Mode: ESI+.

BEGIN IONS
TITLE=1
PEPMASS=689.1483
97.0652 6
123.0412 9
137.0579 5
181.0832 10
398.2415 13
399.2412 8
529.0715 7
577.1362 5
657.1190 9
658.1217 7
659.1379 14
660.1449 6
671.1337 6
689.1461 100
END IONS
Neutral losses: H2O to 671.1337, CH4O to 657.1190. Eluted at 4.4 min.

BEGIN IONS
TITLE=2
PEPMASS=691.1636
181.0821 1 C8H14NaO3+
195.1005 1 C11H15O3+
481.1076 2
613.1422 1
631.1431 3 C33H27O13+ (loss of H5NaO2)
632.1447 2 C31H29NaO13+•
641.1256 2
659.1364 16 C32H28NaO14+ (loss of CH4O)
660.1424 8
661.1383 1
673.1550 4
674.1582 3 C33H31NaO14+•
689.1528 4
691.1633 100 precursor
END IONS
Ion C33H32NaO15+, likely [M+Na]+ of C33H32O15; structure open. Estimated probability 0.73. Eluted at 4.4 min.
Possible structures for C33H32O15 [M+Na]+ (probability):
  Orbiocrellone D, COC(=O)CC(C)C(O)C1(C(=O)OC)CC(=O)c2c(ccc(-c3ccc(O)c(C(=O)c4c(O)cc(C)c(O)c4C(=O)OC)c3O)c2O)O1: 0.07
  Orbiocrellone E, COC(=O)CC(C)C(O)C1(C(=O)OC)CC(=O)c2c(O)ccc(-c3ccc(O)c(C(=O)c4c(O)cc(C)c(O)c4C(=O)OC)c3O)c2O1: 0.04
  other: 0.89

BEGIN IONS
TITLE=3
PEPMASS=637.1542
177.0177 14 C9H5O4+
183.0649 8 C9H11O4+
193.0487 8 C10H9O4+
209.0440 100 C10H9O5+
210.0473 11
377.0653 33 C21H13O7+
378.0691 7
405.0598 7 C22H13O8+
455.0973 68
456.1004 18
499.1038 6 C21H23O14+
527.0978 14
545.1077 13 C29H21O11+ (loss of C3H8O3)
587.1176 7 C31H23O12+ (loss of CH6O2)
END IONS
Ion C32H29O14+, likely [M+H]+ of C32H28O14; structure open. Class: Benzopyrans. This scan alone may not settle the call. Estimated probability 0.92. Eluted at 4.4 min.

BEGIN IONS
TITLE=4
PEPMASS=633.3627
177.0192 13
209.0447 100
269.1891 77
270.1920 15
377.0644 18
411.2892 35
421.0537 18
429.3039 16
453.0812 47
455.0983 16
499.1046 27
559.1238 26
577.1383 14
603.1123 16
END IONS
Best ion formula, uncertain: C35H53O10+. Some main peaks are unassigned, so the spectrum may be mixed. Eluted at 4.6 min.

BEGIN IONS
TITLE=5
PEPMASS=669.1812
129.0539 25 C6H9O3+
183.0642 25 C9H11O4+
193.0493 30 C10H9O4+
453.0833 15 C16H21O15+
499.1009 25
531.1269 15 C29H23O10+
545.1074 15
549.1382 35 C29H25O11+
550.1406 14
559.1243 28
577.1350 100
578.1373 31
587.1181 18 C31H23O12+ (loss of C2H10O3)
637.1562 16
END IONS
Ion C33H33O15+, likely [M+H]+ of C33H32O15; structure open. Estimated probability 0.94. Eluted at 4.4 min.

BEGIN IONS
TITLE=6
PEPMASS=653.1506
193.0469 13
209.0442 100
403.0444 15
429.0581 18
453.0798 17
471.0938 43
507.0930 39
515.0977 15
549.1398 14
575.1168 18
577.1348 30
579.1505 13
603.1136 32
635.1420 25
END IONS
Best ion formula, uncertain: C32H29O15+. This ion alone may not settle the call. Eluted at 4.3 min.

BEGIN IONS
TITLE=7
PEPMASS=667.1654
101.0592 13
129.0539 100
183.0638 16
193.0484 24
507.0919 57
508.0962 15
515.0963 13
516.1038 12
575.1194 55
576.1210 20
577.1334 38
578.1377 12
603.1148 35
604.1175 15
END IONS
By mass alone: 129.0539 C6H9O3+, 101.0592 C5H9O2+. Eluted at 4.4 min.

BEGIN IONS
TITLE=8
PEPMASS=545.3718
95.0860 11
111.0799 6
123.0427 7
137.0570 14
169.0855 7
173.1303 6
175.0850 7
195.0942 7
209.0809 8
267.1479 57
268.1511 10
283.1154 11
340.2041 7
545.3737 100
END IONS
By mass alone: 111.0799 C7H11O+. Eluted at 4.6 min.

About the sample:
Organism: Penicillium philippinense
Mass spectrometer: impact HD
Study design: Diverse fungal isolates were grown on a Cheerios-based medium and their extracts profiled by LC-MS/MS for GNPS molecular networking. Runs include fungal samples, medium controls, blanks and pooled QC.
Preparation in this study: Fungi grown on Cheerios-based solid medium, extracted, and analysed by LC-MS/MS on a Bruker impact HD QTOF.
Sample metadata: material: fungal culture extract; medium: Cheerios-based medium
Title: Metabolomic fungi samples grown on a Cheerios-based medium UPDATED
Keywords: Metabolomic, fungi, Microbes, Cheerios
